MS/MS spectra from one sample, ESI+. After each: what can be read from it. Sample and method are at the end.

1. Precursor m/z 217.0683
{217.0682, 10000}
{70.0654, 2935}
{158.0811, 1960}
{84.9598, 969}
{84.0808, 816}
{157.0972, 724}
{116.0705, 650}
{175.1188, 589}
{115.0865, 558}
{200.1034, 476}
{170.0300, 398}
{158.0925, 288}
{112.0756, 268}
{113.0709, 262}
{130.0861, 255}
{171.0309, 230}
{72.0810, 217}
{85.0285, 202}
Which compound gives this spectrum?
By mass alone: 113.0709 C5H9N2O+, 112.0756 C6H10NO+, 70.0654 C4H8N+. Possible markers: 70.0654 (proline immonium). It comes off at 15 s.

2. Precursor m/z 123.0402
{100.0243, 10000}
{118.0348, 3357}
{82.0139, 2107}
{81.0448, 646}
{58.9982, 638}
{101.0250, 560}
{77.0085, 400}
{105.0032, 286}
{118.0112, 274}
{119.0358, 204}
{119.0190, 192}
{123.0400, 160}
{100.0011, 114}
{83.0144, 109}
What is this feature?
Reads as magnesium adduct ion (MgC4H7N2O+). (p = 0.89). It comes off at 14 s.

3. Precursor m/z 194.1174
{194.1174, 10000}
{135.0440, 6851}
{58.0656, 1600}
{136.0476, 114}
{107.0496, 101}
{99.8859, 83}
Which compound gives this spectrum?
Tentatively (4-carboxyphenyl)methyl-trimethylazanium, C[N+](C)(C)Cc1ccc(C(=O)O)cc1 or a related isomer (C11H16NO2, [M]+). (p = 0.52). It comes off at 3 s.
Peaks: 58.0656 C3H8N+; 135.0440 C8H7O2+; 194.1174 precursor
Chance of each structure for C11H16NO2 [M]+: (4-carboxyphenyl)methyl-trimethylazanium, C[N+](C)(C)Cc1ccc(C(=O)O)cc1 35%; (3-carboxyphenyl)methyl-trimethylazanium, C[N+](C)(C)Cc1cccc(C(=O)O)c1 6%; none of these 59%

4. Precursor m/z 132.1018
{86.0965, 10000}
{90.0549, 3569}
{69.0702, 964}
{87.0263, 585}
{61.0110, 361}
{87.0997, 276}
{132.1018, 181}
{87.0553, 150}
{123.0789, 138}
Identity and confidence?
Tentatively Leucine, CC(C)CC(N)C(=O)O or a related isomer (C6H13NO2, [M+H]+). (p = 0.55). It comes off at 21 s.
Peaks: 69.0702 C5H9+; 86.0965 C5H12N+; 90.0549 C3H8NO2+; 132.1018 precursor
Chance of each structure for C6H13NO2 [M+H]+: Leucine, CC(C)CC(N)C(=O)O 55%; Isoleucine, CCC(C)C(N)C(=O)O 6%; none of these 39%

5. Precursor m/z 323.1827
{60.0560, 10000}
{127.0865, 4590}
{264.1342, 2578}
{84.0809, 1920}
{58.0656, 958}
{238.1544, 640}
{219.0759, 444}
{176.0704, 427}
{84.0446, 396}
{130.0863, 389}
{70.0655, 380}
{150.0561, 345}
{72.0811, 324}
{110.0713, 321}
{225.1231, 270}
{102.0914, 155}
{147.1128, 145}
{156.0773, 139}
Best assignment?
Best ion formula, uncertain: C14H23N6O3+. (p = 0.58). It comes off at 23 s.
Peaks: 58.0656 C3H8N+; 84.0809 C5H10N+; 127.0865 C6H11N2O+; 176.0704 C10H10NO2+; 219.0759 C11H11N2O3+; 238.1544 C12H20N3O2+; 264.1342 C13H18N3O3+

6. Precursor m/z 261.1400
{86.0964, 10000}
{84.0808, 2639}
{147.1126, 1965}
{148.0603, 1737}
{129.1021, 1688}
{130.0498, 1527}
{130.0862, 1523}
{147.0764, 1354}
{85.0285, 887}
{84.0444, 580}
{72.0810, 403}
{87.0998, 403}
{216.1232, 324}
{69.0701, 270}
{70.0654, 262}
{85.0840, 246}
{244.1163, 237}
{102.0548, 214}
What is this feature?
By mass alone: 147.1126 C6H15N2O2+, 84.0808 C5H10N+, 84.0444 C4H6NO+. Possible markers: 84.0808 (lysine or pipecolate immonium). It comes off at 23 s.

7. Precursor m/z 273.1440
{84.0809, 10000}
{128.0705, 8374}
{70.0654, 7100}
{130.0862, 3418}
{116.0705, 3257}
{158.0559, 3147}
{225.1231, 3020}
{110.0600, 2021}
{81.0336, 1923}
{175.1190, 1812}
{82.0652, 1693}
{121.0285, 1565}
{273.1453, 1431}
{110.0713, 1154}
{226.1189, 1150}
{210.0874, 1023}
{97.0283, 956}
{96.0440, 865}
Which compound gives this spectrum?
Best ion formula, uncertain: C12H21N2O5+. (p = 0.64). It comes off at 18 s.
Peaks: 70.0654 C4H8N+; 81.0336 C5H5O+; 82.0652 C5H8N+; 84.0809 C5H10N+; 96.0440 C5H6NO+; 97.0283 C5H5O2+; 110.0600 C6H8NO+; 116.0705 C5H10NO2+; 121.0285 C7H5O2+; 128.0705 C6H10NO2+; 130.0862 C6H12NO2+; 225.1231 C11H17N2O3+; 273.1453 precursor

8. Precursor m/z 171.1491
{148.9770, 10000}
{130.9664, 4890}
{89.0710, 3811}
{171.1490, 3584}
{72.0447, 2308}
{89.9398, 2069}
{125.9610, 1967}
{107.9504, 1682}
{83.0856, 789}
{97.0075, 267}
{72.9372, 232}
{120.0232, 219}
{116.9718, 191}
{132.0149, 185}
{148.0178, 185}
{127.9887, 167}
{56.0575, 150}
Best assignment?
Best ion formula, uncertain: C9H19N2O+. Some main peaks are unassigned, so the spectrum may be mixed. It comes off at 9 s.

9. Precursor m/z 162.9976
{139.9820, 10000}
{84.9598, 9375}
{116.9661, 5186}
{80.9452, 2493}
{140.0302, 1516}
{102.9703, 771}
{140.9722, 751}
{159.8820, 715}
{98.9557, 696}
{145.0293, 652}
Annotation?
Likely inorganic or metal-containing ion. (p = 0.80). It comes off at 6 s.

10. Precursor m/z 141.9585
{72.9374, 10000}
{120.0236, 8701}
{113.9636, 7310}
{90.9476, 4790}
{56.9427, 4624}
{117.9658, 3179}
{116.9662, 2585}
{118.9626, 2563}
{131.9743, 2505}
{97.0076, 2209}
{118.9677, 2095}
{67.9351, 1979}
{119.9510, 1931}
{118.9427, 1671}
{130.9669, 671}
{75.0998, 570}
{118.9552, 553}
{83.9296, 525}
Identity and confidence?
Likely inorganic or metal-containing ion. (p = 0.80). It comes off at 3 s.

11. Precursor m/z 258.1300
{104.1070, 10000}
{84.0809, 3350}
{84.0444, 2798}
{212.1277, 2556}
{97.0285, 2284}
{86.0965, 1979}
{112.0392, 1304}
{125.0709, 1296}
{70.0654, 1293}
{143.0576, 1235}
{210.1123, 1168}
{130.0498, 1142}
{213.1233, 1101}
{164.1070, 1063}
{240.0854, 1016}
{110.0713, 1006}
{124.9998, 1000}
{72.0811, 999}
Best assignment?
By mass alone: 104.1070 C5H14NO+, 86.0965 C5H12N+, 84.0809 C5H10N+, 72.0811 C4H10N+, 70.0654 C4H8N+. Possible markers: 104.1070 (choline), 84.0809 (lysine or pipecolate immonium). It comes off at 22 s.

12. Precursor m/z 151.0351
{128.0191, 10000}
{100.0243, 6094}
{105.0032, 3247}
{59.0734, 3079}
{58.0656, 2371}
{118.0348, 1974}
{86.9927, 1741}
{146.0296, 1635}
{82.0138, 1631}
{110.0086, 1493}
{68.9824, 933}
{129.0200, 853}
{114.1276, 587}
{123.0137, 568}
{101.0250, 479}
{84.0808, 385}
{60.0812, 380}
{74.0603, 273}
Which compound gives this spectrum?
Reads as magnesium adduct ion (MgC5H7N2O2+). (p = 0.79). It comes off at 14 s.

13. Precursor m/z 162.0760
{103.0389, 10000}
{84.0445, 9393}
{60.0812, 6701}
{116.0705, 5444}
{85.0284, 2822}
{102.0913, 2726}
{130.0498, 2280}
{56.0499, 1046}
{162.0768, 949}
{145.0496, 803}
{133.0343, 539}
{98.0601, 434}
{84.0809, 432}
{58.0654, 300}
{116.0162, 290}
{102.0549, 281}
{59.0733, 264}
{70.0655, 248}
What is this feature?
Tentatively Glutamic acid gamma methyl ester, COC(=O)CCC(N)C(=O)O (C6H11NO4, [M+H]+). Likely class: Carboxylic acids and derivatives. (p = 0.68). It comes off at 21 s.
Peaks: 56.0499 C3H6N+; 60.0812 C3H10N+; 84.0445 C4H6NO+; 84.0809 C5H10N+; 85.0284 C4H5O2+; 98.0601 C5H8NO+; 103.0389 C4H7O3+; 116.0705 C5H10NO2+; 130.0498 C5H8NO3+; 145.0496 C6H9O4+; 162.0768 precursor
Chance of each structure for C6H11NO4 [M+H]+: Glutamic acid gamma methyl ester, COC(=O)CCC(N)C(=O)O 68%; methyl glutamate, COC(=O)C(N)CCC(=O)O 3%; none of these 29%

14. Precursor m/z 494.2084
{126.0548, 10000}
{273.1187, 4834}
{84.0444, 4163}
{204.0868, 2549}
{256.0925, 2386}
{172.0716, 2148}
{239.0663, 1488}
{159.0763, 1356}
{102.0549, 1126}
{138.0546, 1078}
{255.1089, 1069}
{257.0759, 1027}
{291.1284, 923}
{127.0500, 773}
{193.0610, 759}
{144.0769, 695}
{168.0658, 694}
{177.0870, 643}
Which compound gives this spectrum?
Best ion formula, uncertain: C18H32N5O11+. (p = 0.55). It comes off at 20 s.
Peaks: 84.0444 C4H6NO+; 102.0549 C4H8NO2+; 126.0548 C6H8NO2+; 127.0500 C5H7N2O2+; 138.0546 C7H8NO2+; 144.0769 C5H10N3O2+; 159.0763 C6H11N2O3+; 168.0658 C8H10NO3+; 172.0716 C6H10N3O3+; 177.0870 C6H13N2O4+; 193.0610 C9H9N2O3+; 204.0868 C8H14NO5+; 239.0663 C10H11N2O5+; 255.1089 C10H15N4O4+; 256.0925 C10H14N3O5+; 257.0759 C10H13N2O6+
Chance of each structure for C18H31N5O11 [M+H]+: CC(=O)NC1C(OC2C(O)C(CO)OC(OCCN=[N+]=[N-])C2NC(C)=O)OC(CO)C(O)C1O 8%; CC(=O)NC1C(NC(=O)CC(N)C(=O)NCC(=O)NC(C(=O)O)C(C)O)OC(CO)C(O)C1O (in silico) 6%; none of these 86%

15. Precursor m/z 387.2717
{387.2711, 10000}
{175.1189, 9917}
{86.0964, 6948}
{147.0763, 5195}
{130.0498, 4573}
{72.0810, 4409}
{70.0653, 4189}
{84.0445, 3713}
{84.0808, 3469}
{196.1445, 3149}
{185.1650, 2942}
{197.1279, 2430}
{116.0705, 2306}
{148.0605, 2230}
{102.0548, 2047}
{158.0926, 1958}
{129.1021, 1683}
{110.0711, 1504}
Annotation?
Tentatively isoleucylvalylarginine, CCC(C)C(N)C(=O)NC(C(=O)NC(CCCN=C(N)N)C(=O)O)C(C)C or a related isomer (C17H34N6O4, [M+H]+). Likely class: Polypeptides. (p = 0.52). It comes off at 24 s.
Peaks: 70.0653 C4H8N+; 72.0810 C4H10N+; 84.0445 C4H6NO+; 84.0808 C5H10N+; 86.0964 C5H12N+; 102.0548 C4H8NO2+; 110.0711 C5H8N3+; 116.0705 C5H10NO2+; 129.1021 C6H13N2O+; 130.0498 C5H8NO3+; 147.0763 C5H11N2O3+; 148.0605 C5H10NO4+; 158.0926 C6H12N3O2+; 175.1189 C6H15N4O2+; 185.1650 C10H21N2O+; 196.1445 C10H18N3O+; 197.1279 C10H17N2O2+; 387.2711 precursor
Chance of each structure for C17H34N6O4 [M+H]+: isoleucylvalylarginine, CCC(C)C(N)C(=O)NC(C(=O)NC(CCCN=C(N)N)C(=O)O)C(C)C 19%; leucylvalylarginine, CC(C)CC(N)C(=O)NC(C(=O)NC(CCCNC(=N)N)C(=O)O)C(C)C 8%; valylleucylarginine, CC(C)CC(NC(=O)C(N)C(C)C)C(=O)NC(CCCN=C(N)N)C(=O)O 5%; VIR, CCC(C)C(NC(=O)C(N)C(C)C)C(=O)NC(CCCN=C(N)N)C(=O)O 5%; none of these 63%

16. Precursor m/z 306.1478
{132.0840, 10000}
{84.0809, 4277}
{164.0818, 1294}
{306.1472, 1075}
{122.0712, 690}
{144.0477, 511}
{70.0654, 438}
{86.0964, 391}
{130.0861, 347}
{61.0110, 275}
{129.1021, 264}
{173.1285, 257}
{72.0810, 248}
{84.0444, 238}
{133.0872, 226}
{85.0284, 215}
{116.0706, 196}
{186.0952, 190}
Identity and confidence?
Candidate ion formulas, none certain: C12H24N3O4S+ 0.56. If right, neutral C12H23N3O4S, [M+H]+. Assuming C12H24N3O4S+: assigned ions: 164.0818 C8H10N3O+, 144.0477 C6H10NOS+, 132.0840 C6H14NS+, 122.0712 C6H8N3+, 84.0809 C5H10N+, 70.0654 C4H8N+. It comes off at 23 s.

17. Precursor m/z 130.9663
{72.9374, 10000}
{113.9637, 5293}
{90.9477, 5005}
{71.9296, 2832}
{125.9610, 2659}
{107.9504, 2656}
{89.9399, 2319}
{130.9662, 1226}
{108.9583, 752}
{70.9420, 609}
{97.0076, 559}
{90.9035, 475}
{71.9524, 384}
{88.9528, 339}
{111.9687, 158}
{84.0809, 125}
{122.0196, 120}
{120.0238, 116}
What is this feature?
Likely inorganic or metal-containing ion. (p = 0.80). It comes off at 3 s.

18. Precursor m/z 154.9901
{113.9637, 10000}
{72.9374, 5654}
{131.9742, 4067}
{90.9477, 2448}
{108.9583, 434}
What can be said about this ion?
Likely inorganic or metal-containing ion. (p = 0.80). It comes off at 3 s.

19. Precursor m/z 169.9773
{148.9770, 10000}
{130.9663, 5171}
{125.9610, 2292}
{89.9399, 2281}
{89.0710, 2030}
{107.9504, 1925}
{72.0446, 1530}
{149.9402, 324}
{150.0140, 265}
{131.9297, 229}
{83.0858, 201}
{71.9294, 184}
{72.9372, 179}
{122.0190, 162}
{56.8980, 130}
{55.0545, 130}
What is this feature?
Likely inorganic or metal-containing ion. (p = 0.80). It comes off at 6 s.

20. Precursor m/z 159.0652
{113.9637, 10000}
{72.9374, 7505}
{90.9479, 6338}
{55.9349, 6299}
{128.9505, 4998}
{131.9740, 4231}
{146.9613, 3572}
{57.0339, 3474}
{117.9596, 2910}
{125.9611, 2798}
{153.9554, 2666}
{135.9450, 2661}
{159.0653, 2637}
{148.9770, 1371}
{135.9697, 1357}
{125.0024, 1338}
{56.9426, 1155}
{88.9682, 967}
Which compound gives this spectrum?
Likely inorganic or metal-containing ion. This scan alone may not settle the call. (p = 0.78). It comes off at 3 s.

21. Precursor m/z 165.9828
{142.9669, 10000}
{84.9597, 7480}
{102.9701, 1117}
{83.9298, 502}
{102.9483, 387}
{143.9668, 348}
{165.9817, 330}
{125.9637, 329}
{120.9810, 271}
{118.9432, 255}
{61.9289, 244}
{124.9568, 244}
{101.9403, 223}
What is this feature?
Likely inorganic or metal-containing ion. (p = 0.80). It comes off at 5 s.

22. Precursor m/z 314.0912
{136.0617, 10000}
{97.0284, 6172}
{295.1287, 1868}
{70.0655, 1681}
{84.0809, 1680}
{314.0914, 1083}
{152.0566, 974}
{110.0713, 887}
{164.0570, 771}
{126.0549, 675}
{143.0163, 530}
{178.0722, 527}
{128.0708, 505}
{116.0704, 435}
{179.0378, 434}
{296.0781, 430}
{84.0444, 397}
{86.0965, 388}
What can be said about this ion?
Tentatively 5'-Deoxy-5'-(methylsulfinyl)adenosine, C[S+]([O-])CC1OC(n2cnc3c(N)ncnc32)C(O)C1O (C11H15N5O4S, [M+H]+). (p = 0.68). It comes off at 22 s.
Peaks: 70.0655 C4H8N+; 84.0809 C5H10N+; 97.0284 C5H5O2+; 110.0713 C5H8N3+; 116.0704 C5H10NO2+; 126.0549 C6H8NO2+; 128.0708 C6H10NO2+; 136.0617 C5H6N5+; 143.0163 C6H7O2S+; 152.0566 C5H6N5O+; 164.0570 C6H6N5O+; 178.0722 C7H8N5O+; 314.0914 precursor
Chance of each structure for C11H15N5O4S [M+H]+: 5'-Deoxy-5'-(methylsulfinyl)adenosine, C[S+]([O-])CC1OC(n2cnc3c(N)ncnc32)C(O)C1O 68%; none of these 32%

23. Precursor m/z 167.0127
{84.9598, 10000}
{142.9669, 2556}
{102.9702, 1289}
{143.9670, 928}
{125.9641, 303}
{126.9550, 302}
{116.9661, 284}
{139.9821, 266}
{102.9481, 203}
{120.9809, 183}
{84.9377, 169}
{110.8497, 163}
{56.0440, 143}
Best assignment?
Likely inorganic or metal-containing ion. (p = 0.80). It comes off at 6 s.

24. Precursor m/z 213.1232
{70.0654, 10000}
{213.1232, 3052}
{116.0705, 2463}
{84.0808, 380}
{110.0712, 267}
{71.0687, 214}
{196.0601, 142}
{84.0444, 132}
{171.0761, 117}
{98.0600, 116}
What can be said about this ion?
Tentatively Pro-Pro, O=C(O)C1CCCN1C(=O)C1CCCN1 or a related isomer (C10H16N2O3, [M+H]+). Likely class: Carboxylic acids and derivatives. (p = 0.50). It comes off at 22 s.
Peaks: 70.0654 C4H8N+; 116.0705 C5H10NO2+; 213.1232 precursor
Chance of each structure for C10H16N2O3 [M+H]+: Pro-Pro, O=C(O)C1CCCN1C(=O)C1CCCN1 50%; none of these 50%

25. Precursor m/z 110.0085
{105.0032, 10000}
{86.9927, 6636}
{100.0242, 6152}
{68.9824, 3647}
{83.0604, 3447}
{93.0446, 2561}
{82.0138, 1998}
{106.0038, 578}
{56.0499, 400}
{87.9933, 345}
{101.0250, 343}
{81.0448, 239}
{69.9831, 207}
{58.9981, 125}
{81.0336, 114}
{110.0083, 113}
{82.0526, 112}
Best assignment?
Reads as magnesium adduct ion (MgC3H4NO2+). (p = 0.96). It comes off at 14 s.

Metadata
Species: Mus musculus
Instrument: Q Exactive
Study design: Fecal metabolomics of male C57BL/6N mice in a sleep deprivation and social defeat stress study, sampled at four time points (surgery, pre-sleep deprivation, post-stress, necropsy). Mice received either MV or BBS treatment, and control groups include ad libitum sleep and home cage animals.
Sleep: ad libitum
Material: stool
Method: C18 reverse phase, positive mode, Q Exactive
Strain: C57BL/6N
Latitude and longitude as deposited: 42.06 N, 87.67 W
Extract: methanol-water (1:1)
Treatment: MV
Time: necropsy
Project: ONR Primary - Stool
